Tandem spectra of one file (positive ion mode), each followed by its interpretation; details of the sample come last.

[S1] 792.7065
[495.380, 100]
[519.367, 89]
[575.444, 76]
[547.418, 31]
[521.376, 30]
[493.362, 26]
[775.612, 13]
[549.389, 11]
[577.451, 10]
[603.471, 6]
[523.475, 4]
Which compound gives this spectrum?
Ion formula probably C49H94NO6+. Some main peaks are unassigned, so the spectrum may be mixed. Elutes at 26.7 min.

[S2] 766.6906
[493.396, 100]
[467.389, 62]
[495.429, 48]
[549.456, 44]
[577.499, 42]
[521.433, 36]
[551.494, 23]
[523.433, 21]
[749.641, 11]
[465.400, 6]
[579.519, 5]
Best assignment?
Ion formula probably C47H92NO6+. Some main peaks are unassigned, so the spectrum may be mixed. Elutes at 26.7 min.

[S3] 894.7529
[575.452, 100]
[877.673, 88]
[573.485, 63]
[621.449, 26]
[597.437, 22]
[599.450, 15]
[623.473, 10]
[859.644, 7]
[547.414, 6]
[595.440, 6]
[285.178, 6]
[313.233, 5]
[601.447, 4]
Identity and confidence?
Ion formula probably C57H100NO6+. Elutes at 26.7 min.

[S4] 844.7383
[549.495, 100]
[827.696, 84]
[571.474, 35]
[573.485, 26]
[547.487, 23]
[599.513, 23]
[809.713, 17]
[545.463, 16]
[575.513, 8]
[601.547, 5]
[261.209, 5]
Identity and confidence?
Ion formula C53H98NO6+; adduct and structure open. This scan alone may not settle the call. Elutes at 26.9 min.

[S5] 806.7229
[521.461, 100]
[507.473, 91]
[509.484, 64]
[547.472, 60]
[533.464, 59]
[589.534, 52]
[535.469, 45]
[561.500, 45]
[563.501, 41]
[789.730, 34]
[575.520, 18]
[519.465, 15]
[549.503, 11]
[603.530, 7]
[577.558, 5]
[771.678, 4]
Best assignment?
Ion formula C50H96NO6+; adduct and structure open. Elutes at 26.9 min.

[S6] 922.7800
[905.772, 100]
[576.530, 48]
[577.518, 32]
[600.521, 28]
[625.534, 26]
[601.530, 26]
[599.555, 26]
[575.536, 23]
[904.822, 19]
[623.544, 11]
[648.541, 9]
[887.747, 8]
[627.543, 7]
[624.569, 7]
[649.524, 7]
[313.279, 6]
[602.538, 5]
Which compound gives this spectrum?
Ion formula probably C59H104NO6+. This scan alone may not settle the call. Elutes at 27.0 min.

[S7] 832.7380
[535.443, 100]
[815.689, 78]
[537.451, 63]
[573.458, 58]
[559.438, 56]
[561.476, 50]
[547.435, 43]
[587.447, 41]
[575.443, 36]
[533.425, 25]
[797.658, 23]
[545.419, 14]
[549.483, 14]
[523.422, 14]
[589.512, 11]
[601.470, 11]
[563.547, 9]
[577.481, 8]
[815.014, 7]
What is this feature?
Ion formula probably C52H98NO6+. Some main peaks are unassigned, so the spectrum may be mixed. Elutes at 27.0 min.

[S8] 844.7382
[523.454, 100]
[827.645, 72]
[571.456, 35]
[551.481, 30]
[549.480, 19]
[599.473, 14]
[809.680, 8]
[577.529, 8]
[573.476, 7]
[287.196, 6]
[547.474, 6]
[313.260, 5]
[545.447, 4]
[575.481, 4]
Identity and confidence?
Ion formula probably C53H98NO6+. Elutes at 27.0 min.

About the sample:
Organism or sample type: Homo sapiens
Acquired on: LTQ Velos ETD
Study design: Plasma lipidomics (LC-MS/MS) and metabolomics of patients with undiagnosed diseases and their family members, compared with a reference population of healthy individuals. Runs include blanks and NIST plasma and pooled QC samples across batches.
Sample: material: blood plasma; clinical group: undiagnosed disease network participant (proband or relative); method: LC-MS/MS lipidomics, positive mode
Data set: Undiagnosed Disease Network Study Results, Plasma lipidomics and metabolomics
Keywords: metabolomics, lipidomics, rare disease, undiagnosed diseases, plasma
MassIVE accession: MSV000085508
